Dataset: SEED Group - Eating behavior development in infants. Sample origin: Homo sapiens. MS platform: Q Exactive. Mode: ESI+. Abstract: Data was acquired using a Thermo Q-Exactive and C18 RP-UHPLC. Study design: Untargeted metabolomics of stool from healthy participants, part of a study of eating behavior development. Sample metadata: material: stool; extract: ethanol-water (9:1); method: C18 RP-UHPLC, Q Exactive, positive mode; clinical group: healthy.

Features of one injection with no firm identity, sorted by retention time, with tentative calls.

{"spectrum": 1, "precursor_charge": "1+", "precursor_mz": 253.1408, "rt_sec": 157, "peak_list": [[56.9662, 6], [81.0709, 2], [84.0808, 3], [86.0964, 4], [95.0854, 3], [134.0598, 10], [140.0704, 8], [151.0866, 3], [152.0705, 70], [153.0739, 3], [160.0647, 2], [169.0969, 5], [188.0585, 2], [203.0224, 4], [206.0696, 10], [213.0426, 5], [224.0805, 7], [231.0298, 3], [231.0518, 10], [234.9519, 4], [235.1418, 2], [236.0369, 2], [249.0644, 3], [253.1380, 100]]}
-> Low-mass fragments fit 86.0964 C5H12N+. No confident formula. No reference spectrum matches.

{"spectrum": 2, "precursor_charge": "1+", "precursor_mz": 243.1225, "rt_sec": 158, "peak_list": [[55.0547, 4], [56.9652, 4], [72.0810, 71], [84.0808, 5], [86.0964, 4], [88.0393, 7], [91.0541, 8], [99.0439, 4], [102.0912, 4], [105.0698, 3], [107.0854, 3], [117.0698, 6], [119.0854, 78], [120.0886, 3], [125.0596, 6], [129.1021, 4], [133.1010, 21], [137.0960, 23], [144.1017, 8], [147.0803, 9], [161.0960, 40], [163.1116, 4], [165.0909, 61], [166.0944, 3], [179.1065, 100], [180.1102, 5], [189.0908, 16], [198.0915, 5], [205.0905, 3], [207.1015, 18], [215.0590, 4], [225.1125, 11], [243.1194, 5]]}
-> Ion C12H19O5+, likely [M+H]+ of C12H18O5; structure open. Confidence 0.87.
Fragment ions: 55.0547 = C4H7+ | 91.0541 = C7H7+ | 117.0698 = C9H9+ | 119.0854 = C9H11+ | 125.0596 = C7H9O2+ | 133.1010 = C10H13+ | 137.0960 = C9H13O+ | 147.0803 = C10H11O+ (loss of C2H8O4) | 161.0960 = C11H13O+ (loss of CH6O4) | 163.1116 = C11H15O+ (loss of CH4O4) | 165.0909 = C10H13O2+ (loss of C2H6O3) | 179.1065 = C11H15O2+ (loss of CH2O2 + H2O) | 189.0908 = C12H13O2+ (loss of 3 H2O) | 207.1015 = C12H15O3+ (loss of 2 H2O) | 225.1125 = C12H17O4+ (loss of H2O)

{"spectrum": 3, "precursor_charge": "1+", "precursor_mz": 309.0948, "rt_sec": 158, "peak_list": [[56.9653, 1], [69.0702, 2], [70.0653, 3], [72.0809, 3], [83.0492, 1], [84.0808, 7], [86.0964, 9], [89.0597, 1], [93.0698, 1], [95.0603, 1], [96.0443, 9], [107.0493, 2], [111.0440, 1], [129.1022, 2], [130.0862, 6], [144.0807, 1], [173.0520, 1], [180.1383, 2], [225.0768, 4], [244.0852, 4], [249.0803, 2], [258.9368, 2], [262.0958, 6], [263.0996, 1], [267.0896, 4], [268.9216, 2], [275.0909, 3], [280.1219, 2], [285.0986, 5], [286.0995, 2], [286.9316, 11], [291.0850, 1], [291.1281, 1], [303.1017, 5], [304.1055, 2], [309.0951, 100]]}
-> Ion formula probably C14H14N4NaO3+. Another ion of the same compound would help confirm this.

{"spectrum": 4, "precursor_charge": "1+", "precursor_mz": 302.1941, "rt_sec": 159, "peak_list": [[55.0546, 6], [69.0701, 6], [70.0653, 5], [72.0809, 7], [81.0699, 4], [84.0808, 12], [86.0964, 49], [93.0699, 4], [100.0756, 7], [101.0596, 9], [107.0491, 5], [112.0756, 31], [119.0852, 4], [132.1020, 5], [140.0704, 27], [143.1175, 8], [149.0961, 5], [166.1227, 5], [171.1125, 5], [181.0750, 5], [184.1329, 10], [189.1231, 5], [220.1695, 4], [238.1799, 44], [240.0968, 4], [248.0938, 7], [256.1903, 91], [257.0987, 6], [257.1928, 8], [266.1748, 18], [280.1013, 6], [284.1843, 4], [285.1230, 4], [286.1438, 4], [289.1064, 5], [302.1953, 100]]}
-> Ion formula probably C15H28NO5+. This scan alone may not settle the call. Confidence 0.69.
Fragment ions: 55.0546 = C4H7+ | 69.0701 = C5H9+ | 70.0653 = C4H8N+ | 72.0809 = C4H10N+ | 84.0808 = C5H10N+ | 86.0964 = C5H12N+ | 100.0756 = C5H10NO+ | 101.0596 = C5H9O2+ | 107.0491 = C7H7O+ | 112.0756 = C6H10NO+ | 119.0852 = C9H11+ | 132.1020 = C6H14NO2+ | 140.0704 = C7H10NO2+ | 149.0961 = C10H13O+ | 166.1227 = C10H16NO+ | 184.1329 = C10H18NO2+ | 220.1695 = C14H22NO+ (loss of CH6O4) | 238.1799 = C14H24NO2+ (loss of CH2O2 + H2O) | 256.1903 = C14H26NO3+ (loss of CH2O2) | 266.1748 = C15H24NO3+ (loss of 2 H2O) | 284.1843 = C15H26NO4+ (loss of H2O) | 302.1953 = C15H28NO5+ (precursor)

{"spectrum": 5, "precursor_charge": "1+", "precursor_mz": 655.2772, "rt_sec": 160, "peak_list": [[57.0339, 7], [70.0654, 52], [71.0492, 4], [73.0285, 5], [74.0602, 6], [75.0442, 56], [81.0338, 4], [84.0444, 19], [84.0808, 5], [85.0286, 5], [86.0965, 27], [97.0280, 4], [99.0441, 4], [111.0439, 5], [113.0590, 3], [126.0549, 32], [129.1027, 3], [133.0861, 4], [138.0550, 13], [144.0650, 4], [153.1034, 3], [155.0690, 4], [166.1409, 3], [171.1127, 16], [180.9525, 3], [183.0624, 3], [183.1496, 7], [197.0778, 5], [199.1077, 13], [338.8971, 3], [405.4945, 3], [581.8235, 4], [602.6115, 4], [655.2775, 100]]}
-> Low-mass fragments fit 144.0650 C6H10NO3+, 138.0550 C7H8NO2+, 133.0861 C6H13O3+, 129.1027 C6H13N2O+, 126.0549 C6H8NO2+, 99.0441 C5H7O2+, 86.0965 C5H12N+, 85.0286 C4H5O2+, 84.0808 C5H10N+, 84.0444 C4H6NO+, 81.0338 C5H5O+, 75.0442 C3H7O2+, 74.0602 C3H8NO+, 73.0285 C3H5O2+, 71.0492 C4H7O+, 70.0654 C4H8N+, 57.0339 C3H5O+. Often a marker: 86.0965 (leucine or isoleucine immonium), 84.0444 (glutamate or glutamine fragment), 70.0654 (proline immonium); isomers are possible. Candidate ion formulas, none certain: C24H43N6O15+ (score 0.09, explains 97%). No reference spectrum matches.

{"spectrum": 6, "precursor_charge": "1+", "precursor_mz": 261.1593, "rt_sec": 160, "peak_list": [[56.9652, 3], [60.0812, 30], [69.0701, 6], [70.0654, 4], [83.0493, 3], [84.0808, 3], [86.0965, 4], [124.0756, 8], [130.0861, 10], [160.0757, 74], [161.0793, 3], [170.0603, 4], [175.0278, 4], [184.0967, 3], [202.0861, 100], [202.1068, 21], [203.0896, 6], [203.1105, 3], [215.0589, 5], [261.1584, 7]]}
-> [M]+ of C15H21N2O2; best candidate, uncertain: COC(=O)C(Cc1c[nH]c2ccccc12)[N+](C)(C)C. Confidence 0.69.
Ranked candidates for C15H21N2O2 [M]+: COC(=O)C(Cc1c[nH]c2ccccc12)[N+](C)(C)C, p=69% | other, p=31%
Fragment ions: 60.0812 = C3H10N+ | 69.0701 = C5H9+ | 124.0756 = C7H10NO+ | 130.0861 = C6H12NO2+ | 160.0757 = C10H10NO+ | 202.0861 = C12H12NO2+ (loss of C3H9N) | 261.1584 = C15H21N2O2+ (precursor)

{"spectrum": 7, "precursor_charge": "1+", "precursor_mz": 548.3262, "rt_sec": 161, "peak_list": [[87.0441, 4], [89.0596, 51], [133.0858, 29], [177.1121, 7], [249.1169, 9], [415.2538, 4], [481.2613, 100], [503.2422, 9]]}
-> Ion formula probably C23H50NO13+.

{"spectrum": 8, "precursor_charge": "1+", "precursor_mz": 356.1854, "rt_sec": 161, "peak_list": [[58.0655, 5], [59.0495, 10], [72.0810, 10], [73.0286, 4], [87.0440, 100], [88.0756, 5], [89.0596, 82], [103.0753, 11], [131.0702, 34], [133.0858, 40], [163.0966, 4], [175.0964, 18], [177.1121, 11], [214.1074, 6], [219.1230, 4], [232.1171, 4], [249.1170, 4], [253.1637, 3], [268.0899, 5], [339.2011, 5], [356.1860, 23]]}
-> Ion formula probably C21H26NO4+. Confidence 0.85.
Fragment ions: 58.0655 = C3H8N+ | 59.0495 = C3H7O+ | 72.0810 = C4H10N+ | 87.0440 = C4H7O2+ | 88.0756 = C4H10NO+ | 103.0753 = C5H11O2+ | 131.0702 = C6H11O3+ | 163.0966 = C7H15O4+ | 175.0964 = C8H15O4+ | 214.1074 = C10H16NO4+ | 356.1860 = C21H26NO4+ (precursor)

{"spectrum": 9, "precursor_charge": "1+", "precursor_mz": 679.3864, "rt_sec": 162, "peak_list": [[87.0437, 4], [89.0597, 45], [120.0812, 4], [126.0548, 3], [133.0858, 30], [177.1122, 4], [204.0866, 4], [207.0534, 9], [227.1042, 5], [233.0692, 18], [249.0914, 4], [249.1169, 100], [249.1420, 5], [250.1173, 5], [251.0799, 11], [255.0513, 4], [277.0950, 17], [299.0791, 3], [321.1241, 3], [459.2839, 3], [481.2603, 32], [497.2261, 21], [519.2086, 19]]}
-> Ion formula probably C28H59N2O16+. This scan alone may not settle the call.

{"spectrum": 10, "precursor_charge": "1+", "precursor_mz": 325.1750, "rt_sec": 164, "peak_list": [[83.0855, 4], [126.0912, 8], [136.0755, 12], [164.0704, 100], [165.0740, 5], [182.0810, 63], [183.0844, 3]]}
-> Ion formula C16H25N2O5+; adduct and structure open. This scan alone may not settle the call. Confidence 0.93.
Fragment ions: 83.0855 = C6H11+ | 126.0912 = C7H12NO+ | 136.0755 = C8H10NO+ | 164.0704 = C9H10NO2+ | 182.0810 = C9H12NO3+

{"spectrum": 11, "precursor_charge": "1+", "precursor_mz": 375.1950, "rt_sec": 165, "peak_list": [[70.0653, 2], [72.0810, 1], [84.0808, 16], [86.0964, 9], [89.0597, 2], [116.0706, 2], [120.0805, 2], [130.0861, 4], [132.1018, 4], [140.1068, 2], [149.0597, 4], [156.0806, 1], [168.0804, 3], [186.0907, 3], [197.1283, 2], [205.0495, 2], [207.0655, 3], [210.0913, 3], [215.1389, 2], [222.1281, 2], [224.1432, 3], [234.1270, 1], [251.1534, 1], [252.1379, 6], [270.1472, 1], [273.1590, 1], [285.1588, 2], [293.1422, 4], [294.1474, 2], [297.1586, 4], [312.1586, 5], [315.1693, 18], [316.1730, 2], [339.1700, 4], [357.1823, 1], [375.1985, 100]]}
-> Low-mass fragments fit 156.0806 C11H10N+, 120.0805 C8H10N+, 116.0706 C5H10NO2+, 89.0597 C4H9O2+, 86.0964 C5H12N+, 84.0808 C5H10N+, 72.0810 C4H10N+, 70.0653 C4H8N+. Often a marker: 86.0964 (leucine or isoleucine immonium), 84.0808 (lysine or pipecolate immonium); isomers are possible. No confident formula. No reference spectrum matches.

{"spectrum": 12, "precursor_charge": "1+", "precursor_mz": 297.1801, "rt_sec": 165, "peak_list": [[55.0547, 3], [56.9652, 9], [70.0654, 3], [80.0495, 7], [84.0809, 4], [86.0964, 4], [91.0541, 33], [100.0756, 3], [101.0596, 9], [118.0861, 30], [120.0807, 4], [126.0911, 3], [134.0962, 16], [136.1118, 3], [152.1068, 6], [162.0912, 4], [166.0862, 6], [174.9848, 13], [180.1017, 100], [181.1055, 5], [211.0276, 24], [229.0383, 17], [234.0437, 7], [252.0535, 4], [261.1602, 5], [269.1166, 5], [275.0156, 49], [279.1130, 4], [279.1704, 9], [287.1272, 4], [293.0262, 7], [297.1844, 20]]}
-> Ion formula probably C15H25N2O4+. Confidence 0.80.
Fragment ions: 80.0495 = C5H6N+ | 86.0964 = C5H12N+ | 91.0541 = C7H7+ | 101.0596 = C5H9O2+ | 118.0861 = C5H12NO2+ | 134.0962 = C9H12N+ | 152.1068 = C9H14NO+ | 162.0912 = C10H12NO+ | 166.0862 = C9H12NO2+ | 180.1017 = C10H14NO2+ | 261.1602 = C15H21N2O2+ (loss of 2 H2O) | 279.1704 = C15H23N2O3+ (loss of H2O)

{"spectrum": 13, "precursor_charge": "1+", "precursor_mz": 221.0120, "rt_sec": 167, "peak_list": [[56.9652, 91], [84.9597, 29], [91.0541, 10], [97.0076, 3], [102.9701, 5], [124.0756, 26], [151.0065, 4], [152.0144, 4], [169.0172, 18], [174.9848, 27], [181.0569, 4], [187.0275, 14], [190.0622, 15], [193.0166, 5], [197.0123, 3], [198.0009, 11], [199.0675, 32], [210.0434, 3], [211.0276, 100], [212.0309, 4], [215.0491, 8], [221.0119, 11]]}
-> Reads as calcium adduct ion (CaC9H9O4+). Confidence 0.66.

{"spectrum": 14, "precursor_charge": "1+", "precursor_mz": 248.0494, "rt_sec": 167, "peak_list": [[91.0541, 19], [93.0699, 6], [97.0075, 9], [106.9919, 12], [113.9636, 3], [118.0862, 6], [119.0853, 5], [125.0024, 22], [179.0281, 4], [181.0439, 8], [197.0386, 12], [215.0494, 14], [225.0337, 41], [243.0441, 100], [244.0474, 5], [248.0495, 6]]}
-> Low-mass fragments fit 93.0699 C7H9+, 91.0541 C7H7+. Often a marker: 91.0541 (benzyl or tropylium); isomers are possible. No confident formula. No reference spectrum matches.

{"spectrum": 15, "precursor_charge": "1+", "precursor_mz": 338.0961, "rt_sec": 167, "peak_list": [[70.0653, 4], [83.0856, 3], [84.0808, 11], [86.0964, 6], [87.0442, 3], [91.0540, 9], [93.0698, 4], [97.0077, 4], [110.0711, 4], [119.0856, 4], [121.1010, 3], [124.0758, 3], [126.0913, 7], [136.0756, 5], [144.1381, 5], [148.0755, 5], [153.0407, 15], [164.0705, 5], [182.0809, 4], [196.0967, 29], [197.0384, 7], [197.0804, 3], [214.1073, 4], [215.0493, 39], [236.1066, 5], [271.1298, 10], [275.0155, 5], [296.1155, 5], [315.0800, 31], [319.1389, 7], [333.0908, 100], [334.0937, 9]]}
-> Low-mass fragments fit 126.0913 C7H12NO+, 91.0540 C7H7+, 86.0964 C5H12N+, 84.0808 C5H10N+. No confident formula. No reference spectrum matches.

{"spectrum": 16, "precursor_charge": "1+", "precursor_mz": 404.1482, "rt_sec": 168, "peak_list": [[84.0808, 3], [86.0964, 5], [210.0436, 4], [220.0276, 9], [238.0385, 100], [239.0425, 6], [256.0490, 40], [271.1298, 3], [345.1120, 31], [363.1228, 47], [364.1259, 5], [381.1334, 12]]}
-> Candidate ion formulas, none certain: C16H26N3O7S+ (score 0.17, explains 88%). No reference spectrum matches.
